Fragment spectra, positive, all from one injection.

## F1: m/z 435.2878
strong (>30%): 112.9985 [CH6O4P+] 169.0251 [C4H10O5P+]
medium (5-30%): 74.0448 97.1007 [C7H13+] 111.1164 [C8H15+] 114.0028 136.9255 136.9998 [C3H6O4P+] 140.0755 155.0118 162.9455 170.0282 174.9875 180.0012 184.0723 231.0480 236.2405 243.0872 266.2832 284.2874 310.1615 321.2044 321.2379 337.1986 355.2217 [C16H36O6P+ (loss of C6H8)] 368.2855 401.1926 433.2947
What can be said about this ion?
Ion formula probably C22H44O6P+. This scan alone may not settle the call. tR 447 s.

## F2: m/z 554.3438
strong (>30%): 369.3357 [C23H45O3+ (loss of C3H8NO6P)] 370.3379
medium (5-30%): 98.9846 [H4O4P+] 106.0497 [C3H8NO3+] 155.0099 [C3H8O5P+] 173.0209 [C3H10O6P+] 382.3299 [C23H44NO3+ (loss of C3H9O6P)]
weak (<5%): 95.0859 109.0991 111.1144 122.1051 140.0670 149.1322 173.0453 184.0742 186.0149 242.0402 252.0853 260.0819 275.2743 293.2767 295.3022 296.2997 313.3057 336.3185 371.3393 383.3338 449.3030 [C23H46O6P+ (loss of C3H7NO3)]
Best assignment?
Probably LPS 20:0, C26H52NO9P, as [M+H]+. tR 448 s.

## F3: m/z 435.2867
strong (>30%): 112.9981 [CH6O4P+] 169.0249 [C4H10O5P+]
medium (5-30%): 45.9561 97.0772 98.9823 149.0885 154.9465 162.9479 164.0220 170.0291 171.0117 182.0981 183.1135 [C7H20O3P+] 184.0734 185.0138 187.0671 248.2152 248.9109 265.1455 269.0047 279.9972 291.1725 [C14H28O4P+ (loss of C8H16O2)] 305.1132 333.2354 339.2186 407.2752 417.2032 433.2876
Annotation?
Ion formula probably C22H44O6P+. This scan alone may not settle the call. tR 454 s.

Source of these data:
Organism or sample type: Homo sapiens
Instrument: maXis
Method: organic extract, maXis
Material: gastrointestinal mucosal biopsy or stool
Study: Human dataset
Tags: Human, Gastrointestinal tract
